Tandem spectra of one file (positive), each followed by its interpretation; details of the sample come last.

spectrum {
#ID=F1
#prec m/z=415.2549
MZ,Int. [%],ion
89.059,86,C4H9O2+
133.086,100,C6H13O3+
134.089,7,
157.967,5,
177.110,40,
221.138,9,C10H21O5+
327.194,4,
371.224,14,
415.254,11,precursor
}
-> Tentatively Nonaethylene glycol, OCCOCCOCCOCCOCCOCCOCCOCCOCCO (C18H38O10, [M+H]+). This scan alone may not settle the call. Eluted at 1.3 min.
Possible structures for C18H38O10 [M+H]+ (probability): Nonaethylene glycol, OCCOCCOCCOCCOCCOCCOCCOCCOCCO (68%); OCCOCCOCCOCC(COCCO)COCCOCCOCCO (6%); COCOCOCCCOCOCCCOCOCCCOCCOCCO (5%); none of these (21%)

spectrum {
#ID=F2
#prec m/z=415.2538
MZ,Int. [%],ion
89.060,100,C4H9O2+
131.067,7,
133.085,82,C6H13O3+
134.090,8,
135.101,7,C6H15O3+
177.112,32,C8H17O4+
221.134,5,
306.953,4,
327.200,6,C14H31O8+
371.222,7,
372.235,4,
415.256,17,precursor
}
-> Tentatively Nonaethylene glycol, OCCOCCOCCOCCOCCOCCOCCOCCOCCO (C18H38O10, [M+H]+). This scan alone may not settle the call. Eluted at 1.3 min.
Possible structures for C18H38O10 [M+H]+ (probability): Nonaethylene glycol, OCCOCCOCCOCCOCCOCCOCCOCCOCCO (68%); OCCOCCOCCOCC(COCCO)COCCOCCOCCO (6%); COCOCOCCCOCOCCCOCOCCCOCCOCCO (5%); none of these (21%)

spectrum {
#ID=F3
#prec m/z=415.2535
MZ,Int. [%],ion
87.045,7,
89.059,100,C4H9O2+
90.064,9,
107.069,9,C4H11O3+
133.085,86,C6H13O3+
177.112,41,C8H17O4+
219.115,4,
327.205,4,
371.230,6,
415.254,11,precursor
}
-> Tentatively Nonaethylene glycol, OCCOCCOCCOCCOCCOCCOCCOCCOCCO (C18H38O10, [M+H]+). This scan alone may not settle the call. Eluted at 1.3 min.
Possible structures for C18H38O10 [M+H]+ (probability): Nonaethylene glycol, OCCOCCOCCOCCOCCOCCOCCOCCOCCO (68%); OCCOCCOCCOCC(COCCO)COCCOCCOCCO (6%); COCOCOCCCOCOCCCOCOCCCOCCOCCO (5%); none of these (21%)

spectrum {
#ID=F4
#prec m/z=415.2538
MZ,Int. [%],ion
87.043,9,C4H7O2+
89.059,87,C4H9O2+
133.086,100,C6H13O3+
134.089,7,
177.111,33,
221.137,9,C10H21O5+
371.224,4,
415.255,14,precursor
}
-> Tentatively Nonaethylene glycol, OCCOCCOCCOCCOCCOCCOCCOCCOCCO (C18H38O10, [M+H]+). This scan alone may not settle the call. Eluted at 1.3 min.
Possible structures for C18H38O10 [M+H]+ (probability): Nonaethylene glycol, OCCOCCOCCOCCOCCOCCOCCOCCOCCO (68%); OCCOCCOCCOCC(COCCO)COCCOCCOCCO (6%); COCOCOCCCOCOCCCOCOCCCOCCOCCO (5%); none of these (21%)

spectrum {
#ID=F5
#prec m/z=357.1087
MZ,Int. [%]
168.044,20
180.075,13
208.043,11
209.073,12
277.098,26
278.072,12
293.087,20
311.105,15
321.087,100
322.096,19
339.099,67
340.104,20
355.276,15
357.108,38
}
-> Likely formula C18H16N2O6 ([M+H]+, ion C18H17N2O6+). Eluted at 1.3 min.

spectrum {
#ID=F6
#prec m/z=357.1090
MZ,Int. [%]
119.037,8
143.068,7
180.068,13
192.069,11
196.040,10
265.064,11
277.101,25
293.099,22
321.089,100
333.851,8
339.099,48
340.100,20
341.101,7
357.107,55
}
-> Ion formula probably C18H17N2O6+. This scan alone may not settle the call. Eluted at 1.3 min.

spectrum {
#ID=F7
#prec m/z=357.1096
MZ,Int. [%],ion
174.986,7,
179.061,9,C12H7N2+
205.075,16,C14H9N2+
206.083,9,
208.064,17,C13H8N2O+•
293.091,18,C17H13N2O3+
294.096,16,
321.086,88,C18H13N2O4+
322.085,12,
339.096,100,C18H15N2O5+
340.107,19,
341.242,7,
355.242,21,
357.108,58,precursor
}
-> Likely formula C18H16N2O6 ([M+H]+, ion C18H17N2O6+). This scan alone may not settle the call. Eluted at 1.3 min.
Possible structures for C18H16N2O6 [M+H]+ (probability): CCCCc1cc2c(=O)cc(C(=O)O)[nH]c2c2c(=O)cc(C(=O)O)[nH]c12 (24%); CC1(C)C=Cc2cc(-c3c(C(=O)O)c(N)[nH]c(=O)c3C(=O)O)ccc2O1 (3%); none of these (73%)

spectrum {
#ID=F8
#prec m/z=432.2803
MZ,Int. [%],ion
89.059,50,C4H9O2+ (*CCOCCO)
133.086,94,C6H13O3+ (*CCOCCOCCO)
134.089,8,
177.112,52,C8H17O4+ (*CCOCCOCCOCCO)
178.114,6,
221.138,12,C10H21O5+ (*CCOCCOCCOCCOCCO)
283.171,4,
327.202,8,C14H31O8+ (*OCCOCCOCCOCCOCCOCCOCCO)
371.227,8,C16H35O9+ (*OCCOCCOCCOCCOCCOCCOCCOCCO)
415.254,100,C18H39O10+
416.258,12,
432.280,9,precursor
}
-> [M+NH4]+ of C18H38O10, probably Nonaethylene glycol, OCCOCCOCCOCCOCCOCCOCCOCCOCCO. Eluted at 1.4 min.
Possible structures for C18H38O10 [M+NH4]+ (probability): Nonaethylene glycol, OCCOCCOCCOCCOCCOCCOCCOCCOCCO (85%); none of these (15%)

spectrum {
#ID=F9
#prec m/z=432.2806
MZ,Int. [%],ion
87.043,5,C4H7O2+
89.059,75,C4H9O2+ (*CCOCCO)
133.086,94,C6H13O3+ (*CCOCCOCCO)
134.090,5,
177.113,61,C8H17O4+ (*CCOCCOCCOCCO)
221.139,16,C10H21O5+ (*CCOCCOCCOCCOCCO)
239.148,5,C10H23O6+ (*OCCOCCOCCOCCOCCO)
265.162,7,
283.176,4,C12H27O7+ (*OCCOCCOCCOCCOCCOCCO)
327.198,9,
371.228,11,C16H35O9+ (*OCCOCCOCCOCCOCCOCCOCCOCCO)
415.254,100,C18H39O10+
416.256,19,
432.284,10,precursor
}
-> [M+NH4]+ of C18H38O10, probably Nonaethylene glycol, OCCOCCOCCOCCOCCOCCOCCOCCOCCO. Eluted at 1.4 min.
Possible structures for C18H38O10 [M+NH4]+ (probability): Nonaethylene glycol, OCCOCCOCCOCCOCCOCCOCCOCCOCCO (85%); none of these (15%)

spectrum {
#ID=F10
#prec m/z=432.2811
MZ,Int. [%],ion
89.059,57,C4H9O2+ (*CCOCCO)
133.086,100,C6H13O3+ (*CCOCCOCCO)
134.092,7,
177.112,45,C8H17O4+ (*CCOCCOCCOCCO)
178.115,4,
221.138,7,C10H21O5+ (*CCOCCOCCOCCOCCO)
283.176,6,C12H27O7+ (*OCCOCCOCCOCCOCCOCCO)
309.187,5,
327.201,4,C14H31O8+ (*OCCOCCOCCOCCOCCOCCOCCO)
371.228,8,C16H35O9+ (*OCCOCCOCCOCCOCCOCCOCCOCCO)
415.253,83,C18H39O10+
416.259,13,
432.278,11,precursor
}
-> [M+NH4]+ of C18H38O10, probably Nonaethylene glycol, OCCOCCOCCOCCOCCOCCOCCOCCOCCO. Eluted at 1.4 min.
Possible structures for C18H38O10 [M+NH4]+ (probability): Nonaethylene glycol, OCCOCCOCCOCCOCCOCCOCCOCCOCCO (86%); none of these (14%)

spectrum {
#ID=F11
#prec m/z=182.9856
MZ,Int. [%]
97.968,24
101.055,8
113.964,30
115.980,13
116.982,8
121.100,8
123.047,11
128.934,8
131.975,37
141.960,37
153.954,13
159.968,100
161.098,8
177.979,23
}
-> Likely inorganic or metal-containing ion. Eluted at 1.4 min.

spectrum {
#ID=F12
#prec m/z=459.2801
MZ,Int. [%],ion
89.059,100,C4H9O2+ (*CCOCCO)
131.069,10,
133.087,73,
147.064,15,
175.096,11,C8H15O4+
177.111,21,C8H17O4+ (*CCOCCOCCOCCO)
236.980,7,
249.066,8,
327.200,8,C14H31O8+ (*OCCOCCOCCOCCOCCOCCOCCO)
415.257,23,
417.801,8,
425.207,8,
457.244,7,
459.285,12,precursor
}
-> [M+H]+ of C20H42O11, probably decaethylene glycol, OCCOCCOCCOCCOCCOCCOCCOCCOCCOCCO. Eluted at 1.4 min.
Possible structures for C20H42O11 [M+H]+ (probability): decaethylene glycol, OCCOCCOCCOCCOCCOCCOCCOCCOCCOCCO (79%); none of these (21%)

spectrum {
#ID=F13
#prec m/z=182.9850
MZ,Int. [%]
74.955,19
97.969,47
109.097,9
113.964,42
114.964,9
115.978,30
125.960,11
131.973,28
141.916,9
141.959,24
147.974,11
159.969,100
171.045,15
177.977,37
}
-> Likely inorganic or metal-containing ion. Eluted at 1.5 min.

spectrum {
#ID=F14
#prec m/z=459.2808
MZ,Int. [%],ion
89.060,38,C4H9O2+ (*CCOCCO)
91.129,7,
133.086,100,C6H13O3+ (*CCOCCOCCO)
138.092,14,
177.115,35,
233.927,7,
266.165,7,
299.105,7,
321.115,7,
400.750,7,
415.033,9,
415.262,23,
422.701,8,
459.283,13,precursor
}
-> [M+H]+ of C20H42O11, probably decaethylene glycol, OCCOCCOCCOCCOCCOCCOCCOCCOCCOCCO. Eluted at 1.5 min.
Possible structures for C20H42O11 [M+H]+ (probability): decaethylene glycol, OCCOCCOCCOCCOCCOCCOCCOCCOCCOCCO (82%); none of these (18%)

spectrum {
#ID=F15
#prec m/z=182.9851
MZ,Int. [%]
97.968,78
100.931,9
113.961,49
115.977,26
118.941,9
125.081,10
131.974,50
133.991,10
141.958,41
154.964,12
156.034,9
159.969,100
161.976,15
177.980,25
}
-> Likely inorganic or metal-containing ion. Eluted at 1.5 min.

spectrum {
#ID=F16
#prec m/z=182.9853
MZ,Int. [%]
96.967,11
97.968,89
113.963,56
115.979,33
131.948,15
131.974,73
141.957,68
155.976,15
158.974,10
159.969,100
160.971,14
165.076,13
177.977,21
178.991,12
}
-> Likely inorganic or metal-containing ion. Eluted at 1.5 min.

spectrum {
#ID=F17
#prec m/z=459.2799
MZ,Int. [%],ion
89.059,26,C4H9O2+ (*CCOCCO)
115.999,10,
133.087,100,C6H13O3+ (*CCOCCOCCO)
138.093,17,
195.040,11,
220.009,13,
241.081,11,
242.034,10,
271.898,10,
286.176,13,
317.110,11,
398.301,12,
440.688,13,
459.281,12,precursor
}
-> [M+H]+ of C20H42O11, probably decaethylene glycol, OCCOCCOCCOCCOCCOCCOCCOCCOCCOCCO. Likely class: Organooxygen compounds. Eluted at 1.5 min.
Possible structures for C20H42O11 [M+H]+ (probability): decaethylene glycol, OCCOCCOCCOCCOCCOCCOCCOCCOCCOCCO (82%); none of these (18%)

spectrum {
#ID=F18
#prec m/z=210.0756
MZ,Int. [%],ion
81.070,10,C6H9+
84.079,8,
131.973,14,
136.040,20,C7H6NO2+
139.069,8,
145.928,10,
186.119,17,
192.065,45,C10H10NO3+
206.935,6,
210.076,100,precursor
}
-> Ion formula probably C10H12NO4+. Eluted at 1.5 min.
Possible structures for C10H11NO4 [M+H]+ (probability): 4-(4-nitrophenyl)butanoic acid, O=C(O)CCCc1ccc([N+](=O)[O-])cc1 (32%); none of these (68%)

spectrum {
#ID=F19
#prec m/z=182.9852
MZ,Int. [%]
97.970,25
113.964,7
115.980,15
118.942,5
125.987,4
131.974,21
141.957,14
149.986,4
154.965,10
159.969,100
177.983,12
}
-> Likely inorganic or metal-containing ion. Eluted at 1.5 min.

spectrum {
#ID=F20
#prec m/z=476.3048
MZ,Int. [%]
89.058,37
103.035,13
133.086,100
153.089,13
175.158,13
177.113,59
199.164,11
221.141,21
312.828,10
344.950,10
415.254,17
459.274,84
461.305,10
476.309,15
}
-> Ion formula probably C20H46NO11+. This scan alone may not settle the call. Eluted at 1.6 min.

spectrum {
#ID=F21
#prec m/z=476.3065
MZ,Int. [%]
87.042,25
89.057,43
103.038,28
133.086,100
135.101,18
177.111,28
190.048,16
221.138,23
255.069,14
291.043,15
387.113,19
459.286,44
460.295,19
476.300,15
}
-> [M+NH4]+ of C20H42O11, probably decaethylene glycol, OCCOCCOCCOCCOCCOCCOCCOCCOCCOCCO. Eluted at 1.6 min.

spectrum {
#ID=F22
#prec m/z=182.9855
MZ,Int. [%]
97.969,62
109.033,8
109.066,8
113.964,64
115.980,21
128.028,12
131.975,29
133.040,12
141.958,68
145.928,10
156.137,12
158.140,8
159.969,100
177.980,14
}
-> Likely inorganic or metal-containing ion. Eluted at 1.6 min.

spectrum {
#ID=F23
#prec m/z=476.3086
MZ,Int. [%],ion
89.058,92,
133.086,100,C6H13O3+
177.112,45,C8H17O4+
178.115,17,
204.034,17,C3H10NO9+
219.121,16,C10H19O5+
221.141,23,C13H19NO2+•
306.078,19,
327.198,17,
355.194,16,
415.241,20,
459.277,66,C20H43O11+
473.201,24,
476.306,27,precursor
}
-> Ion formula probably C20H46NO11+. Eluted at 1.7 min.

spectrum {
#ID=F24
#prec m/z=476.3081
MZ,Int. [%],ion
89.059,48,C4H9O2+
133.086,100,C6H13O3+
153.058,10,
177.109,26,
211.082,12,
221.141,27,C13H19NO2+•
263.046,11,
265.043,10,
309.052,10,
393.305,13,
415.260,14,
459.281,67,C20H43O11+
460.275,11,C19H42NO11+
473.188,13,
}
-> Ion formula probably C20H46NO11+. Eluted at 1.7 min.

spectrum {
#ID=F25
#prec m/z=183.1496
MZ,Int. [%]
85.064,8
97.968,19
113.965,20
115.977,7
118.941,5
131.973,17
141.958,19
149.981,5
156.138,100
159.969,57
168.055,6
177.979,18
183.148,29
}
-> Likely formula C10H18N2O ([M+H]+, ion C10H19N2O+). Some main peaks are unassigned, so the spectrum may be mixed. Eluted at 1.7 min.

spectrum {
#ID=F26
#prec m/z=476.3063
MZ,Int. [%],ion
87.045,26,C4H7O2+
89.059,50,C4H9O2+
90.060,17,
133.085,100,C6H13O3+
159.101,19,C8H15O3+
177.112,77,C8H17O4+
219.124,17,C13H17NO2+•
221.142,33,C13H19NO2+•
239.149,25,C10H23O6+
371.222,18,
415.288,23,
438.838,16,
459.281,69,C20H43O11+
460.263,25,
}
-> Ion formula probably C20H46NO11+. Likely class: Organooxygen compounds. Eluted at 1.8 min.

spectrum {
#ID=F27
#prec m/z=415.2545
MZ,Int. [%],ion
89.060,97,C4H9O2+ (*CCOCCO)
90.062,5,
133.086,100,C6H13O3+ (*CCOCCOCCO)
134.089,6,
177.114,31,
327.205,4,
371.226,5,C16H35O9+
415.256,9,precursor
}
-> [M+H]+ of C18H38O10, probably Nonaethylene glycol, OCCOCCOCCOCCOCCOCCOCCOCCOCCO. This scan alone may not settle the call. Eluted at 1.8 min.
Possible structures for C18H38O10 [M+H]+ (probability): Nonaethylene glycol, OCCOCCOCCOCCOCCOCCOCCOCCOCCO (77%); none of these (23%)

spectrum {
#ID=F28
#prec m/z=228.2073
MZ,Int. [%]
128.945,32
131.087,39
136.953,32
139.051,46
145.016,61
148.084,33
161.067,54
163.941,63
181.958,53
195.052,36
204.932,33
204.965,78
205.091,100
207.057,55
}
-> Ion formula probably C12H26N3O+. Another ion of the same compound would help confirm this. Some main peaks are unassigned, so the spectrum may be mixed. Eluted at 1.8 min.

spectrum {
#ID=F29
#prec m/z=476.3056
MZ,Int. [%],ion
89.059,22,C4H9O2+ (*CCOCCO)
107.068,9,
133.086,100,C6H13O3+ (*CCOCCOCCO)
177.116,26,
219.127,10,
221.134,15,
225.047,10,
255.929,9,
263.049,9,
265.174,23,
269.078,9,
412.003,9,
459.276,35,
476.303,12,precursor
}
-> [M+NH4]+ of C20H42O11, probably decaethylene glycol, OCCOCCOCCOCCOCCOCCOCCOCCOCCOCCO. Eluted at 1.8 min.
Possible structures for C20H42O11 [M+NH4]+ (probability): decaethylene glycol, OCCOCCOCCOCCOCCOCCOCCOCCOCCOCCO (83%); none of these (17%)

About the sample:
Organism: Homo sapiens
Mass spectrometer: maXis
Study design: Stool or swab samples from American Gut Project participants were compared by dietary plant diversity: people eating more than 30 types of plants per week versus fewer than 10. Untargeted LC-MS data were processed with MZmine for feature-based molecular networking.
Run details: method: maXis QTOF LC-MS
Data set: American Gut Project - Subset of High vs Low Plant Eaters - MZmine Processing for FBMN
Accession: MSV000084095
